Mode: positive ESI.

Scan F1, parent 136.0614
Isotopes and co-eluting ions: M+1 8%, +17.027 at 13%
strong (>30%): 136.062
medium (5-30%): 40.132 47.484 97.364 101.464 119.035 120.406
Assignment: Ion formula C5H6N5+; adduct and structure open. A better scan would help confirm this. It comes off at 820 s. Energy setting: 50.

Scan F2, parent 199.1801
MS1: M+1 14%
strong (>30%): 72.044 [C3H6NO+] 74.097 [C4H12N+]
medium (5-30%): 74.007 74.963 142.817
Assignment: Ion C11H23N2O+, likely [M+H]+ of C11H22N2O; structure open. Class: Organic carbonic acids and derivatives. (p = 0.78). It comes off at 821 s. Energy setting: 50.
Chance of each structure for C11H22N2O [M+H]+: 11% 3-cyclohexyl-1,1-diethylurea, CCN(CC)C(=O)NC1CCCCC1; 3% Cycluron, CN(C)C(=O)NC1CCCCCCC1; 86% other

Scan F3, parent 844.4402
strong (>30%): 110.071 [C5H8N3+]
medium (5-30%): 90.716 129.102 [C6H13N2O+] 177.134 [C6H17N4O2+]
Assignment: Best ion formula, uncertain: C37H58N13O10+. A better scan would help confirm this. (p = 0.71) The spectrum may be mixed. It comes off at 820 s. Energy setting: 50.

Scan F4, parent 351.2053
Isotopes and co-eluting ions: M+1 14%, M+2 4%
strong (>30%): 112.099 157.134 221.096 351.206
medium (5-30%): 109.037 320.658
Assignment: Best ion formula, uncertain: C14H29N4O6+. The selected precursor is its M+2 isotope peak. (p = 0.63). It comes off at 820 s. Energy setting: 50.

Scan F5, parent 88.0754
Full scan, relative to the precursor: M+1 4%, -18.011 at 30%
strong (>30%): 43.018 [C2H3O+ (C2H7N lost)] 70.065 [C4H8N+ (H2O lost)] 88.076 [C4H10NO+ precursor]
medium (5-30%): 40.313 55.806 57.693 58.610 69.473
Assignment: Ion C4H10NO+, likely [M+H]+ of C4H9NO; structure open. (p = 0.88). It comes off at 819 s. Energy setting: 50.
Chance of each structure for C4H9NO [M+H]+: 24% Dimethylacetamide, CC(=O)N(C)C; 7% 3-aminobutan-2-one, CC(=O)C(C)N; 4% pyrrolidin-3-ol, OC1CCNC1; 3% 2-(1-Aziridinyl)ethanol, OCCN1CC1; 62% other

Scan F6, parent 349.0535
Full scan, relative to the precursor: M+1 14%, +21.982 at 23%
strong (>30%): 137.045 [C5H5N4O+]
medium (5-30%): 51.432 94.353 99.091 [C5H11N2+] 121.363 149.637 166.222
Assignment: [M+H]+ of C10H13N4O8P; a weak lead is Inosine-5'-monophosphate, O=c1nc[nH]c2c1ncn2C1OC(COP(=O)(O)O)C(O)C1O or something close to it. A better scan would help confirm this. (p = 0.60). It comes off at 821 s. Energy setting: 50.
Chance of each structure for C10H13N4O8P [M+H]+: 44% Inosine-5'-monophosphate, O=c1nc[nH]c2c1ncn2C1OC(COP(=O)(O)O)C(O)C1O; 4% O=P(O)(O)OCC1OC(n2cnc3nc(O)ncc32)C(O)C1O; 52% other

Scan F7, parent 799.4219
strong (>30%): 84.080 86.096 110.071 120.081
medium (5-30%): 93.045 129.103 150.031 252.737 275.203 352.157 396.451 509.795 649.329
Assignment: Fragments with one fitting formula: 120.081 C8H10N+, 110.071 C5H8N3+, 93.045 C5H5N2+, 86.096 C5H12N+, 84.080 C5H10N+. The spectrum may be mixed. It comes off at 819 s. Energy setting: 50.

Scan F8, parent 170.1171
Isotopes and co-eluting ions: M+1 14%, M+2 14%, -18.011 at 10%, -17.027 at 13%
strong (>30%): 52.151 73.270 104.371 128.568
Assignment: Ion formula C9H16NO2+; adduct and structure open. A better scan would help confirm this. Some main peaks are unassigned, so the spectrum may be mixed. It comes off at 820 s. Energy setting: 50.

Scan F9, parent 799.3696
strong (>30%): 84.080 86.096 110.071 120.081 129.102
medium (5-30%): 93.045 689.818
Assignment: Fragments with one fitting formula: 129.102 C6H13N2O+, 120.081 C8H10N+, 110.071 C5H8N3+, 93.045 C5H5N2+, 86.096 C5H12N+, 84.080 C5H10N+. It comes off at 819 s. Energy setting: 50.

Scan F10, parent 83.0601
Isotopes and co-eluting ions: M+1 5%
strong (>30%): 42.034 [C2H4N+ (C2H3N lost)] 83.060 [C4H7N2+ precursor]
weak (<5%): 49.388
Assignment: Ion formula C4H7N2+; adduct and structure open. A better scan would help confirm this. (p = 0.97). It comes off at 818 s. Energy setting: 50.

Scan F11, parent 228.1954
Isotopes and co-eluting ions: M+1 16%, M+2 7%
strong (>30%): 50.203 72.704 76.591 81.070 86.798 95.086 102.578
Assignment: Ion formula C13H26NO2+; adduct and structure open. Some main peaks are unassigned, so the spectrum may be mixed. It comes off at 819 s. Energy setting: 50.

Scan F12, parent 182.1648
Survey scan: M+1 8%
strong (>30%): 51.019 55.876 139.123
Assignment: Ion formula C10H20N3+; adduct and structure open. A better scan would help confirm this. Some main peaks are unassigned, so the spectrum may be mixed. It comes off at 819 s. Energy setting: 50.

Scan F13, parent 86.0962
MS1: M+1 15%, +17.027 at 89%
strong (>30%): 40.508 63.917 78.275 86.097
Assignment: Ion formula C5H12N+; adduct and structure open. A better scan would help confirm this. It comes off at 821 s. Energy setting: 50.

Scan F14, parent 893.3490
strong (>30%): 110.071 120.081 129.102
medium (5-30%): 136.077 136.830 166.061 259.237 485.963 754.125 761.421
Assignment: Fragments with one fitting formula: 129.102 C6H13N2O+, 110.071 C5H8N3+. The spectrum may be mixed. It comes off at 821 s. Energy setting: 50.

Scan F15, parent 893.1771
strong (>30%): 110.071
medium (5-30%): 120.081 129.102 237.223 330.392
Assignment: Fragments with one fitting formula: 129.102 C6H13N2O+, 120.081 C8H10N+, 110.071 C5H8N3+. The spectrum may be mixed. It comes off at 820 s. Energy setting: 50.

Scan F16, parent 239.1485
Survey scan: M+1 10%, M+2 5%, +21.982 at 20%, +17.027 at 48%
strong (>30%): 89.060 [C4H9O2+]
medium (5-30%): 62.603 78.527 83.391 143.062
Assignment: Ion formula C10H23O6+; adduct and structure open. A better scan would help confirm this. (p = 0.96). It comes off at 820 s. Energy setting: 50.
Chance of each structure for C10H22O6 [M+H]+: 41% pentaethylene glycol, OCCOCCOCCOCCOCCO; 59% other

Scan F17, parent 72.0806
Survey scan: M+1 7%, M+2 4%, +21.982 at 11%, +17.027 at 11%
strong (>30%): 55.054 [C4H7+ (NH3 lost)] 72.081 [C4H10N+ precursor]
medium (5-30%): 44.049 [C2H6N+ (C2H4 lost)] 68.922
Assignment: Ion C4H10N+, likely [M+H]+ of C4H9N; structure open. (p = 0.83). It comes off at 820 s. Energy setting: 50.
Chance of each structure for C4H9N [M+H]+: 18% Pyrrolidine, C1CCNC1; 82% other

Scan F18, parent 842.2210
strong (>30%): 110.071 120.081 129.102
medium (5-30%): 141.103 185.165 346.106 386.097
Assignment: Fragments with one fitting formula: 141.103 C7H13N2O+, 129.102 C6H13N2O+, 110.071 C5H8N3+. The spectrum may be mixed. It comes off at 821 s. Energy setting: 50.

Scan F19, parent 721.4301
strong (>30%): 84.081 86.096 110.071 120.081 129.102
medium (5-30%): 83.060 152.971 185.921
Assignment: Fragments with one fitting formula: 129.102 C6H13N2O+, 120.081 C8H10N+, 110.071 C5H8N3+, 86.096 C5H12N+, 84.081 C5H10N+, 83.060 C4H7N2+. It comes off at 821 s. Energy setting: 50.

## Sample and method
Organism or sample type: Homo sapiens (uninfected)
Instrument: Thermo Orbitrap Exploris 240
Sample: material: red blood cells; health: uninfected; dose: 41 µM; time: 8 h; chromatography: HILIC; Atlantis Premier BEH Z-HILIC (100 x 2.1mm, 1.7um)
Dataset: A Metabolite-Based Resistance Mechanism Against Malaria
